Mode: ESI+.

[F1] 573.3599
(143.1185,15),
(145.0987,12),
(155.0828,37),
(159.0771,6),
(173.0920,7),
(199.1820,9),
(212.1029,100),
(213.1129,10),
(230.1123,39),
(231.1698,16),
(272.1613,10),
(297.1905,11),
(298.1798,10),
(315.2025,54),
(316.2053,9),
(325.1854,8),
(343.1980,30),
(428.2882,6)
Best ion formula, uncertain: C26H49N6O8+. Estimated probability 0.51. Observed at 3.3 min.
Peaks: 143.1185 = C7H15N2O+; 145.0987 = C6H13N2O2+; 155.0828 = C7H11N2O2+; 159.0771 = C6H11N2O3+; 173.0920 = C7H13N2O3+; 199.1820 = C11H23N2O+; 213.1129 = C11H17O4+; 230.1123 = C7H14N6O3+•; 272.1613 = C12H22N3O4+; 315.2025 = C14H27N4O4+; 343.1980 = C15H27N4O5+; 428.2882 = C20H38N5O5+ (C6H11NO3 lost)

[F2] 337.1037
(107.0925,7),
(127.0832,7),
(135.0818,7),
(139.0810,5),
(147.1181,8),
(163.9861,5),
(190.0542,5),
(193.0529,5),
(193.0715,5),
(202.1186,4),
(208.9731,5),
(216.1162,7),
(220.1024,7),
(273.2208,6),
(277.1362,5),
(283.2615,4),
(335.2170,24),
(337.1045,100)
Ion formula C18H18NaO5+; adduct and structure open. Another ion of the same compound would help confirm this. Observed at 5.6 min.

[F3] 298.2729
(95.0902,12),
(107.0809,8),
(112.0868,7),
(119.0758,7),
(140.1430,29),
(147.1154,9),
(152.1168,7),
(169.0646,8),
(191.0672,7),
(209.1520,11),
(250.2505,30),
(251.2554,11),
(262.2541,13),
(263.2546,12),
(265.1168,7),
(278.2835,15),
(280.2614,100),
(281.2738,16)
Ion formula C18H36NO2+; adduct and structure open. Observed at 5.4 min.

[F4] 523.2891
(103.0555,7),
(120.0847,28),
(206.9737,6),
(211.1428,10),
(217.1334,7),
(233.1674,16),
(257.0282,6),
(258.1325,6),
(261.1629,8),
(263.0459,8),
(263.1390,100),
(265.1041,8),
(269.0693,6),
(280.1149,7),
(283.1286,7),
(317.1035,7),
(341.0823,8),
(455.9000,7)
By mass alone: 103.0555 C8H7+. Observed at 3.8 min.

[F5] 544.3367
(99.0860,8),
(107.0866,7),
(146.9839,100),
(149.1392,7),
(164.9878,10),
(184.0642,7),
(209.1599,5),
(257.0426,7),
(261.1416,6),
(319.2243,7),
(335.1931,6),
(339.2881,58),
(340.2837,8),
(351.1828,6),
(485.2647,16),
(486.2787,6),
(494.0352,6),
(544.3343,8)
Tentatively the lipid LPC 18:1 (C26H52NO7P, [M+Na]+). Estimated probability 0.58. Observed at 6.1 min.
Peaks: 107.0866 = C8H11+; 146.9839 = C4H4O4P+; 319.2243 = C18H32NaO3+; 339.2881 = C19H40NaO3+; 340.2837 = C18H39NNaO3+; 485.2647 = C23H43NaO7P+ (C3H9N lost); 544.3343 = C26H52NNaO7P+ (precursor)

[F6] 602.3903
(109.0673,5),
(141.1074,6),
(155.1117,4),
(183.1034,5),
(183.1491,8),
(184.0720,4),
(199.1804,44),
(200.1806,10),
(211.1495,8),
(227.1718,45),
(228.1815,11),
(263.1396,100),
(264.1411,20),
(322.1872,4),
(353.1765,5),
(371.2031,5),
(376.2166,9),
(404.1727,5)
C32H52N5O6+; most likely C32H51N5O6 as [M+H]+. No structure assigned. Class: Polypeptides. Estimated probability 0.88. Observed at 4.1 min.
Possible structures for C32H51N5O6 [M+H]+ (probability): 0.11 CCC(C)C(N)C(=O)NC(C(=O)NC(C(=O)N1CCCC1C(=O)NC(Cc1ccccc1)C(=O)O)C(C)CC)C(C)CC (in silico); 0.89 other
Peaks: 183.1034 = C10H15O3+; 184.0720 = C7H10N3O3+; 211.1495 = C16H19+; 263.1396 = C14H19N2O3+; 322.1872 = C15H24N5O3+; 353.1765 = C22H25O4+

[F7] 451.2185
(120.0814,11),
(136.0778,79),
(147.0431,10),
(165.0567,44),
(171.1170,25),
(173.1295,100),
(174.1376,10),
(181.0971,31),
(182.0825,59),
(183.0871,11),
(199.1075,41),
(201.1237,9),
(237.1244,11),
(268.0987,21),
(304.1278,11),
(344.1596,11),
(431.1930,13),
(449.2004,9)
By mass alone: 120.0814 C8H10N+. Observed at 3.1 min.

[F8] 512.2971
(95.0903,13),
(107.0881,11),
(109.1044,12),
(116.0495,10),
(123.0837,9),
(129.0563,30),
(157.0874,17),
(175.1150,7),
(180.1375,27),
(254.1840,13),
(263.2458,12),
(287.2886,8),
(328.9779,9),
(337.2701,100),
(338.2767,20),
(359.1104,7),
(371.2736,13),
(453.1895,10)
By mass alone: 157.0874 C8H13O3+, 129.0563 C6H9O3+, 116.0495 C8H6N+. Observed at 5.2 min.

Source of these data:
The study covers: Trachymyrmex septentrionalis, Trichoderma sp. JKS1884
MS platform: maXis
Study design: Fungus gardens of the fungus-growing ant Trachymyrmex septentrionalis were treated with Trichoderma sp. JKS1884 or PBS control or left untreated (dry), with or without ants. Fungus garden and ant extracts were sampled at day 0, 2 and 4 to follow metabolite changes during colonization.
Time: day 4
Material: fungus garden
Treatment: PBS control
Extract: dichloromethane:methanol 2:1
Title: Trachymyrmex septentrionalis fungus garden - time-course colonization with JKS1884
